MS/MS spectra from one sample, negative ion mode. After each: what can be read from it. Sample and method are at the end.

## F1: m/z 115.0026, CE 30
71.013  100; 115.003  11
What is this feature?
C4H3O4-; most likely C4H4O4 as [M-H]-. No structure assigned. This scan alone may not settle the call. Observed at 1.6 min.
Fragment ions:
m/z 71.013 C3H3O2-
m/z 115.003 precursor

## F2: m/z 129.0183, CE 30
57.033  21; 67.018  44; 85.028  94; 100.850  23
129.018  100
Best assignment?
Tentative composition C5H5O4-. Observed at 1.6 min.
Fragment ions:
m/z 57.033 C3H5O-
m/z 67.018 C4H3O-
m/z 85.028 C4H5O2-
m/z 129.018 precursor

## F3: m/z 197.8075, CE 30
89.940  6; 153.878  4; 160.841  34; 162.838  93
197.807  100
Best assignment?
Likely inorganic or metal-containing ion. Observed at 1.6 min.

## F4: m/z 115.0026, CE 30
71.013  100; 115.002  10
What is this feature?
C4H3O4-; most likely C4H4O4 as [M-H]-. No structure assigned. This scan alone may not settle the call. Observed at 1.6 min.
Chance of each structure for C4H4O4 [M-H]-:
Fumaric acid, O=C(O)C=CC(=O)O 33%
something else 67%
Fragment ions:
m/z 71.013 C3H3O2-
m/z 115.002 precursor

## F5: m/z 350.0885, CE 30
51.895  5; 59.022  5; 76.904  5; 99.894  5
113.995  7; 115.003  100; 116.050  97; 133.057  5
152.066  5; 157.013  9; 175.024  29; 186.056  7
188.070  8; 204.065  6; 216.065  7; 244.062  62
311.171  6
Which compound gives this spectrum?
Tentative composition C16H16NO8-. Observed at 1.7 min.
Fragment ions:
m/z 115.003 C4H3O4-
m/z 116.050 C8H6N-
m/z 157.013 C6H5O5-
m/z 175.024 C6H7O6-
m/z 186.056 C11H8NO2-
m/z 188.070 C11H10NO2-
m/z 204.065 C11H10NO3-
m/z 216.065 C12H10NO3-

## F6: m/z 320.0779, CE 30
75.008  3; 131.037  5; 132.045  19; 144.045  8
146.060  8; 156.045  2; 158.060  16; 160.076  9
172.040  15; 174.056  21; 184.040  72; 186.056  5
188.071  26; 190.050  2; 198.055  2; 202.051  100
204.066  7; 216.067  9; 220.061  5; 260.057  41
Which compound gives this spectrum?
Tentative composition C15H14NO7-. Observed at 1.7 min.
Fragment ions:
m/z 132.045 C8H6NO-
m/z 144.045 C9H6NO-
m/z 146.060 C9H8NO-
m/z 158.060 C10H8NO-
m/z 160.076 C10H10NO-
m/z 172.040 C10H6NO2-
m/z 174.056 C10H8NO2-
m/z 184.040 C11H6NO2-
m/z 188.071 C11H10NO2-
m/z 202.051 C11H8NO3-
m/z 204.066 C11H10NO3-

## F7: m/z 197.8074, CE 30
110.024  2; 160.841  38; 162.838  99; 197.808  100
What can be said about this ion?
Likely inorganic or metal-containing ion. This scan alone may not settle the call. Observed at 1.7 min.

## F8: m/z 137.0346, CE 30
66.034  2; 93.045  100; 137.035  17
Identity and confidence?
Tentative composition C6H5N2O2-. Observed at 1.7 min.
Chance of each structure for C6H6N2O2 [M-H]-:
2-aminonicotinic acid, Nc1ncccc1C(=O)O 31%
something else 69%
Fragment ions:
m/z 93.045 C5H5N2-
m/z 137.035 precursor

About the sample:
Sample origin: Arabidopsis thaliana
MS platform: Thermo Q Exactive HF hybrid Orbitrap
Sample: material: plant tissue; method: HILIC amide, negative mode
Project: Arabidopsis Nit1 knockout metabolomics
Repository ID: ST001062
